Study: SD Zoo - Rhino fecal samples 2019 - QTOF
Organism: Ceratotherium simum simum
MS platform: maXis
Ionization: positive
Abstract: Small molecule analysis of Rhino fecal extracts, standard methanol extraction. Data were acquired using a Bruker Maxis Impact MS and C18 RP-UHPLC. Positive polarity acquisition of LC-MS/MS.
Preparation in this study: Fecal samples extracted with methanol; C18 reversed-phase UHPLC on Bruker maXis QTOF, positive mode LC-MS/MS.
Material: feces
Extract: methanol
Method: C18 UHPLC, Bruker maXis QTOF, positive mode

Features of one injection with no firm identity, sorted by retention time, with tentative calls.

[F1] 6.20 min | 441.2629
  300.2600 [12]
  299.2588 [36] (C18H35O3+)
  268.2600 [5]
  243.2306 [7]
  237.1116 [6] (C13H17O4+)
  229.0441 [7]
  173.0203 [10] (C3H10O6P+)
  156.0155 [4]
  155.0103 [100] (C3H8O5P+)
  149.0973 [5] (C10H13O+)
  133.1002 [6]
  123.1206 [5]
  123.0428 [9]
  98.9852 [26] (H4O4P+)
Interpretation: A weak lead: LPG O-14:1, C20H41O8P, [M+H]+. A better scan would help confirm this. Estimated probability 0.59.

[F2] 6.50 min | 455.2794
  397.1984 [15] (C17H34O8P+ loss of C4H10)
  313.2719 [8]
  241.1949 [4] (C18H25+)
  215.1827 [5]
  173.0196 [7]
  165.1263 [4]
  155.0106 [100] (C3H8O5P+)
  147.1189 [5]
  135.0836 [4]
  133.1006 [8] (C10H13+)
  123.0412 [5]
  98.9844 [45] (H4O4P+)
  97.1015 [7] (C7H13+)
  95.0859 [5] (C7H11+)
Interpretation: Likely formula C21H43O8P ([M+H]+, ion C21H44O8P+). Class: Glycerophospholipids. Estimated probability 0.93.

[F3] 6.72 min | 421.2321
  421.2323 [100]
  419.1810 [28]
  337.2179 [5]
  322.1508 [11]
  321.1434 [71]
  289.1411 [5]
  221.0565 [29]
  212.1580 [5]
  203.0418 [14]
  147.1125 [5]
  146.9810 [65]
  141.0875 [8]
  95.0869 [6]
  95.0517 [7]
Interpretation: Ion formula C18H39NaO7P+; adduct and structure open. A better scan would help confirm this.

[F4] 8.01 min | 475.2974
  467.9493 [2]
  419.2370 [5] (C24H36O4P+ loss of C4H8)
  365.1759 [6]
  364.1767 [19]
  363.1724 [69] (C20H28O4P+)
  308.1144 [18]
  307.1089 [93] (C16H20O4P+)
  253.0525 [4]
  252.0516 [13]
  251.0467 [100] (C12H12O4P+)
Interpretation: Likely formula C28H43O4P ([M+H]+, ion C28H44O4P+). Class: Organic phosphoric acids and derivatives. Estimated probability 0.90.
Possible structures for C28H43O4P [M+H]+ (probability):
- 0.30 bis(2,4-ditert-butylphenyl) hydrogen phosphate, CC(C)(C)c1ccc(OP(=O)(O)Oc2ccc(C(C)(C)C)cc2C(C)(C)C)c(C(C)(C)C)c1
- 0.07 bis(2,6-ditert-butylphenyl) hydrogen phosphate, CC(C)(C)c1cccc(C(C)(C)C)c1OP(=O)(O)Oc1c(C(C)(C)C)cccc1C(C)(C)C
- 0.04 CC(C)(C)CC(C)(C)c1ccc(OP(=O)(O)Oc2ccc(C(C)(C)CC(C)(C)C)cc2)cc1
- 0.03 bis(3,5-ditert-butylphenyl) hydrogen phosphate, CC(C)(C)c1cc(OP(=O)(O)Oc2cc(C(C)(C)C)cc(C(C)(C)C)c2)cc(C(C)(C)C)c1
- 0.56 not listed

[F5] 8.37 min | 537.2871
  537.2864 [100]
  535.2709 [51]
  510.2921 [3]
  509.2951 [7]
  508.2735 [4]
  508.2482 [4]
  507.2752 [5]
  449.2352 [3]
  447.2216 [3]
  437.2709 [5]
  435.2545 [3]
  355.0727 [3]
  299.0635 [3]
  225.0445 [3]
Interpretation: Tentative composition C33H37N4O3+. A better scan would help confirm this.

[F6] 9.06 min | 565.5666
  565.5684 [9] (C36H73N2O2+ (precursor))
  328.3363 [8]
  327.3350 [22]
  311.3136 [18]
  310.3125 [76] (C20H40NO+)
  309.3252 [23] (C20H41N2+)
  299.3054 [17] (C18H39N2O+)
  284.2968 [9] (C18H38NO+)
  283.2829 [23]
  282.2802 [100] (C18H36NO+)
  281.2930 [14]
  237.1118 [9]
  209.0799 [9]
  137.0567 [10]
Interpretation: Likely formula C36H72N2O2 ([M+H]+, ion C36H73N2O2+). A better scan would help confirm this. Estimated probability 0.75.
Possible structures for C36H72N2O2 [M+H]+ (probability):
- 0.22 N-[2-(hexadecanoylamino)ethyl]octadecanamide, CCCCCCCCCCCCCCCCCC(=O)NCCNC(=O)CCCCCCCCCCCCCCC
- 0.11 N-[4-(hexadecanoylamino)butyl]hexadecanamide, CCCCCCCCCCCCCCCC(=O)NCCCCNC(=O)CCCCCCCCCCCCCCC
- 0.67 not listed

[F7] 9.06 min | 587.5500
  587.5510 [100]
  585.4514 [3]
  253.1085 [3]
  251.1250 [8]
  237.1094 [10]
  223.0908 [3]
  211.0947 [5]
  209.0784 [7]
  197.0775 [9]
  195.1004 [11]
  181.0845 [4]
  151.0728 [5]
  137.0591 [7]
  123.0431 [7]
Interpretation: Tentative composition C36H72N2NaO2+. Another ion of the same compound would help confirm this.

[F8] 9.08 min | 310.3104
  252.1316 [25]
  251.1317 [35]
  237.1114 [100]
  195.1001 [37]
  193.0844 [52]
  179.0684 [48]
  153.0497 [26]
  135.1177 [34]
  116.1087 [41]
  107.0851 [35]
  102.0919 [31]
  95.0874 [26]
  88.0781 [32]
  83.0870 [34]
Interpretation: Ion formula C20H40NO+; adduct and structure open. A better scan would help confirm this. Much of the strong signal is not assigned to this ion.
